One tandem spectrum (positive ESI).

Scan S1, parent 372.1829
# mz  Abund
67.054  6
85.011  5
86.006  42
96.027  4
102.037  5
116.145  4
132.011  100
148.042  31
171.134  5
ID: Tentative formulas, best first: C18H30NO5S+, score 0.64. If right, neutral C18H29NO5S, [M+H]+. If C18H30NO5S+: fragment formulas: 148.042 C5H10NO2S+, 132.011 C4H6NO2S+, 102.037 C4H8NS+, 86.006 C3H4NS+, 85.011 C4H5S+, 67.054 C5H7+. Retention time: 4.8 min.

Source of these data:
Sample origin: Mus musculus
Instrument: Q Exactive
Extract: 70% methanol
Genotype: wild type
Material: jejunum
Dataset: BAAT knockout mouse metabolome
